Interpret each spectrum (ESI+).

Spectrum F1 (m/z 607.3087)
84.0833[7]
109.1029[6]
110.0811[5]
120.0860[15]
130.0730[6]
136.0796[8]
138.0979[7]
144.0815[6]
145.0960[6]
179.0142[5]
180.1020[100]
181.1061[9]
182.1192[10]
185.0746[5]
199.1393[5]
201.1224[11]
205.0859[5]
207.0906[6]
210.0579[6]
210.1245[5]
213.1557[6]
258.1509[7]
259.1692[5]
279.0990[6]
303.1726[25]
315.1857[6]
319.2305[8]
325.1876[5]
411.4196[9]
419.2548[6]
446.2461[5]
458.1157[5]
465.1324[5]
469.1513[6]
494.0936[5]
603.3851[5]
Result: Likely formula C33H42N4O7 ([M+H]+, ion C33H43N4O7+). Class: Tetrapyrroles and derivatives. This scan alone may not settle the call. tR 4.7 min.
Peak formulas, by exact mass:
  419.2548 = C23H35N2O5+
  325.1876 = C15H25N4O4+
  315.1857 = C22H23N2+
  303.1726 = C20H21N3+•
  279.0990 = C13H15N2O5+
  259.1692 = C17H23O2+
  210.1245 = C10H16N3O2+
  205.0859 = C12H13O3+
  180.1020 = C10H14NO2+
  144.0815 = C10H10N+

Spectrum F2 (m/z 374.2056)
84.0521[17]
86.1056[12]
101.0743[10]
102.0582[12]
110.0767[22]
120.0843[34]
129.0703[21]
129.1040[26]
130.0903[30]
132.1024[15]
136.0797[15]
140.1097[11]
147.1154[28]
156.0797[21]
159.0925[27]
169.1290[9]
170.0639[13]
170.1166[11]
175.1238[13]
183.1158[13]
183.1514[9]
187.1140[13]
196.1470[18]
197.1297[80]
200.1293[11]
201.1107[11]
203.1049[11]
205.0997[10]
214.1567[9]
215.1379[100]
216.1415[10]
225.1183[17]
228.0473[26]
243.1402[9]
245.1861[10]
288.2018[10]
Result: Small ions: 159.0925 C10H11N2+, 132.1024 C6H14NO2+, 129.0703 C10H9+. Possible markers: 159.0925 (tryptophan immonium). tR 3.3 min.

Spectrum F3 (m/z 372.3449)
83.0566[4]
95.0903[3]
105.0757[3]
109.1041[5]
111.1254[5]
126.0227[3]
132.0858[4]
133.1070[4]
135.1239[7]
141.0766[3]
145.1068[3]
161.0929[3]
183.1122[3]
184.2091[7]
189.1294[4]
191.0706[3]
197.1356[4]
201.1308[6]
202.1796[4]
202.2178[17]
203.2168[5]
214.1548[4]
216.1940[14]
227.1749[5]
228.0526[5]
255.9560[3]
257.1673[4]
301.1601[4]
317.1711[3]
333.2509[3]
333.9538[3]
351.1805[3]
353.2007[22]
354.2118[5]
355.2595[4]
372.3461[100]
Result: Best ion formula, uncertain: C22H46NO3+. tR 4.8 min.

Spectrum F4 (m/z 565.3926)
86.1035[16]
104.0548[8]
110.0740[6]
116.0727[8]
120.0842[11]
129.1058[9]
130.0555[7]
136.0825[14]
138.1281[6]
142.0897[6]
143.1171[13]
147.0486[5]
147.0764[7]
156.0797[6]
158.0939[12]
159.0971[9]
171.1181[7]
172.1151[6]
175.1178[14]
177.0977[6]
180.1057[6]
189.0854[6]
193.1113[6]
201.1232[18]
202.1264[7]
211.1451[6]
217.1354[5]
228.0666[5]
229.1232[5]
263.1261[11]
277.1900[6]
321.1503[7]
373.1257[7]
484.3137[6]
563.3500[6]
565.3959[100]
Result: Ion formula C30H53N4O6+; adduct and structure open. This scan alone may not settle the call. tR 4.1 min.

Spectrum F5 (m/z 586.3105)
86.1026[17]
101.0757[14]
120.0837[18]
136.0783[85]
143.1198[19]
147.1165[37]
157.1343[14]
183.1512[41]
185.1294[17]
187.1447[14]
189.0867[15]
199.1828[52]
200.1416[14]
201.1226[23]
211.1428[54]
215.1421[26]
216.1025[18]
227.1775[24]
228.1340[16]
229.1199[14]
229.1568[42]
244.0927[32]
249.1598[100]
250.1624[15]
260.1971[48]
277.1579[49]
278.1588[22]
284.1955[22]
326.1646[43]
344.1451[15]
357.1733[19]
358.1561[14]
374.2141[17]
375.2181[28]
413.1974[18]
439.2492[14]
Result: Small ions: 157.1343 C8H17N2O+, 147.1165 C11H15+. tR 3.7 min.

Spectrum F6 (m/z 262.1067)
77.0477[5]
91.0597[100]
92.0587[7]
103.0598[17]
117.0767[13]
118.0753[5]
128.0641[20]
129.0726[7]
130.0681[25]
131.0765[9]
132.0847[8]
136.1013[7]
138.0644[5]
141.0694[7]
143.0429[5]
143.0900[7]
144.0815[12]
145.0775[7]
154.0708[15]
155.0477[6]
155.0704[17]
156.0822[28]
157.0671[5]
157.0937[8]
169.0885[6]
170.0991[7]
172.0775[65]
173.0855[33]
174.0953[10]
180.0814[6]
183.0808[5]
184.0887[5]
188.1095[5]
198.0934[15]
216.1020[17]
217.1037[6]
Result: Neutral losses: CH2O2 + H2O to 198.0934. Small ions: 155.0704 C8H11O3+, 144.0815 C10H10N+. tR 4.1 min.

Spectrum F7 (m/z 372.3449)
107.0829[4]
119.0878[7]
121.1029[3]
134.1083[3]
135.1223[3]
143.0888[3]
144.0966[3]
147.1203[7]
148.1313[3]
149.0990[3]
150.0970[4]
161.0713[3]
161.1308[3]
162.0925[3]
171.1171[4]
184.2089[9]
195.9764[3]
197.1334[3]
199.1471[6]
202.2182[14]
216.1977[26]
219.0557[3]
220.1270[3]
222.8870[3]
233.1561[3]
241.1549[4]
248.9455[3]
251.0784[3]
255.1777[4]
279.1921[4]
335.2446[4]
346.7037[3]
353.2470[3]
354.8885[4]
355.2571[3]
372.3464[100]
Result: Best ion formula, uncertain: C22H46NO3+. This scan alone may not settle the call. tR 4.8 min.

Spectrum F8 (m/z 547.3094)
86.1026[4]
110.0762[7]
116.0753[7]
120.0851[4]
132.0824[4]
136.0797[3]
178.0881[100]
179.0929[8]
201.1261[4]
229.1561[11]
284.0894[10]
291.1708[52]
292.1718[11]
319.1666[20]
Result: Ion formula C28H43N4O7+; adduct and structure open. This scan alone may not settle the call. Much of the strong signal is not assigned to this ion. tR 4.1 min.

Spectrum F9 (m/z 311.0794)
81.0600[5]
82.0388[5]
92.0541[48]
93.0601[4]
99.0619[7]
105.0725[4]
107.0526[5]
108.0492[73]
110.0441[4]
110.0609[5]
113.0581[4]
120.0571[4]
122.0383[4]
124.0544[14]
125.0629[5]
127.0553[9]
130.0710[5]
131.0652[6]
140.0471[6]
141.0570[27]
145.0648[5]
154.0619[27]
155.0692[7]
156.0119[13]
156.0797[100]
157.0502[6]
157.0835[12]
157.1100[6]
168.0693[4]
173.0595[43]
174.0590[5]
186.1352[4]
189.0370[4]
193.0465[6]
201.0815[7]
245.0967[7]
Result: Ion formula C12H15N4O4S+; adduct and structure open. This scan alone may not settle the call. tR 4.3 min.

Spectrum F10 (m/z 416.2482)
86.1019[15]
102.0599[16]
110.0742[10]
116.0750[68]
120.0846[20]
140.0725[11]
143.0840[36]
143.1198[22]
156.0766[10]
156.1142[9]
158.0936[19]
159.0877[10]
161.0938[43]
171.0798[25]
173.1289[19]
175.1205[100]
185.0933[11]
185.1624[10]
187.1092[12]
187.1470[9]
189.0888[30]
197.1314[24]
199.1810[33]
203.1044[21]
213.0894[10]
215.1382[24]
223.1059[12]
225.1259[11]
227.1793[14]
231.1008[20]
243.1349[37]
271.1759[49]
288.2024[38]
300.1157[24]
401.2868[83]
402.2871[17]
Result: Small ions: 173.1289 C8H17N2O2+, 156.0766 C6H10N3O2+. tR 3.4 min.

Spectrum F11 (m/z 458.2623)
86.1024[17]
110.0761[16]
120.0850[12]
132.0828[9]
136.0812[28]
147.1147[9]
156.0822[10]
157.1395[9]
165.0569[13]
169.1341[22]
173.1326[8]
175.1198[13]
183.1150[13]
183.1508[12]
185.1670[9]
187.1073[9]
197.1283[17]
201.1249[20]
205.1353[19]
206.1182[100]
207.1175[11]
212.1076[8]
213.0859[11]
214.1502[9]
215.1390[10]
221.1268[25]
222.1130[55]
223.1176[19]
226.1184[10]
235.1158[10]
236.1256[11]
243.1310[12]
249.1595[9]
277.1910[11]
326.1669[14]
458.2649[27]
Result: Likely formula C25H35N3O5 ([M+H]+, ion C25H36N3O5+). Class: Phenols. This scan alone may not settle the call. tR 3.3 min.
Peak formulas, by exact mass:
  458.2649 = C25H36N3O5+ precursor
  277.1910 = C16H25N2O2+
  249.1595 = C14H21N2O2+
  226.1184 = C10H16N3O3+
  222.1130 = C12H16NO3+
  215.1390 = C10H19N2O3+
  212.1076 = C14H14NO+
  207.1175 = C16H15+
  206.1182 = C12H16NO2+
  197.1283 = C10H17N2O2+
  187.1073 = C8H15N2O3+
  173.1326 = C13H17+
  169.1341 = C9H17N2O+
  165.0569 = C12H7N+•
Ranked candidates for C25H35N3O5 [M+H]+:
  0.13 O=C(CCc1ccc(O)c(O)c1)NCCCCNCCCNC(=O)CCc1cccc(O)c1 (in silico)
  0.03 O=C(CCc1ccc(O)c(O)c1)NCCCCNCCCNC(=O)CCc1ccc(O)cc1 (in silico)
  0.84 none of these

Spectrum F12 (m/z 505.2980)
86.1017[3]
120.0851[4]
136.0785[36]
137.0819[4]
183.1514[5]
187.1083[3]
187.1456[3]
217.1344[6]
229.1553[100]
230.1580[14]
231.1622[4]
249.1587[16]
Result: Best ion formula, uncertain: C26H41N4O6+. This scan alone may not settle the call. tR 3.7 min.
Peak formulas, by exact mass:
  229.1553 = C11H21N2O3+
  217.1344 = C13H17N2O+

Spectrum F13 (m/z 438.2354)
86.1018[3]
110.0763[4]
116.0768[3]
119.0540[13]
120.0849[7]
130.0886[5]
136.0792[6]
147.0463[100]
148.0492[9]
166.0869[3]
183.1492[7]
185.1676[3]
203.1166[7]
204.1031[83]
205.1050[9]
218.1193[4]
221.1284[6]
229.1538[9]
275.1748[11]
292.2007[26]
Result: Best ion formula, uncertain: C25H32N3O4+. This scan alone may not settle the call. tR 3.6 min.

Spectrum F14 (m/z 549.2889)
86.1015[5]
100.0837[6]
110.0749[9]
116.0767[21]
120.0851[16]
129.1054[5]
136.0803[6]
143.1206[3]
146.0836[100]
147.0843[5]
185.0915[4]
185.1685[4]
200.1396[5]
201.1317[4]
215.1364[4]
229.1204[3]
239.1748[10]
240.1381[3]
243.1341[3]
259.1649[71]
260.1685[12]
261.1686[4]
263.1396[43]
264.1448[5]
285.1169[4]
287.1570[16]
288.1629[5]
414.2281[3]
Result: Best ion formula, uncertain: C27H41N4O8+. tR 3.7 min.
Peak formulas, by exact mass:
  287.1570 = C8H23N4O7+
  263.1396 = C14H19N2O3+
  259.1649 = C12H23N2O4+
  239.1748 = C13H23N2O2+
  200.1396 = C9H18N3O2+
  185.0915 = C8H13N2O3+
  146.0836 = C9H10N2+•

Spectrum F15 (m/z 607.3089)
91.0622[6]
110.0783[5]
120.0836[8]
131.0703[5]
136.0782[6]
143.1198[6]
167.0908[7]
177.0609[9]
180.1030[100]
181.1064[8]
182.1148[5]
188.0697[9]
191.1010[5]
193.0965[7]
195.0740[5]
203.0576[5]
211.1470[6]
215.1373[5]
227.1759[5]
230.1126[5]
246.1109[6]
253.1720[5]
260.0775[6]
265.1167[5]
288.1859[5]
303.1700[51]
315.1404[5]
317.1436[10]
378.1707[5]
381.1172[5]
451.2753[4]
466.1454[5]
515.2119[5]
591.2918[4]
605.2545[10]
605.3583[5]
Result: Best ion formula, uncertain: C33H43N4O7+. Class: Tetrapyrroles and derivatives. tR 4.6 min.
Peak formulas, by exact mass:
  451.2753 = C31H35N2O+
  378.1707 = C23H24NO4+
  303.1700 = C17H23N2O3+
  260.0775 = C10H14NO7+
  227.1759 = C12H23N2O2+
  203.0576 = C9H7N4O2+
  193.0965 = C10H13N2O2+
  182.1148 = C5H16N3O4+
  180.1030 = C10H14NO2+
  167.0908 = C6H15O5+
  131.0703 = C6H11O3+
Ranked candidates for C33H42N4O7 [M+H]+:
  0.04 CCC1C(=Cc2[nH]c(Cc3[nH]c(CC4NC(=O)C(C=CO)=C4C)c(C)c3CCC(=O)O)c(CCC(=O)O)c2C)NC(=O)C1C
  0.04 CC=C1C(=O)NC(Cc2[nH]c(Cc3[nH]c(C=C4NC(=O)C(C)C4CC)c(C)c3CCC(=O)O)c(CCC(=O)O)c2C)C1=CO
  0.03 C=CC1=C(C)C(Cc2[nH]c(Cc3[nH]c(C=C4NC(=O)C(C)C4CC)c(C)c3CCC(=O)O)c(CCC(=O)O)c2C)N2OC12O
  0.89 none of these

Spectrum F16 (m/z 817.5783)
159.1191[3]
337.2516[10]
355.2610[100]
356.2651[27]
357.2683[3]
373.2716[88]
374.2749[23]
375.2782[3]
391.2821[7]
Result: Ion formula C48H81O10+; adduct and structure open. This scan alone may not settle the call. tR 5.0 min.

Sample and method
Organism: Mus musculus
MS platform: maXis 4G
Preparation in this study: Samples extracted with methanol-water (7:3) with sulfadimethoxine internal standard; reverse phase C18 LC-MS on a maXis qTOF, positive electrospray.
This injection: extract: methanol-water (7:3); material: caecum; treatment: PLT bile acid gavage
Project: Bile acids gavage experiment
Tags: bile acids, mice
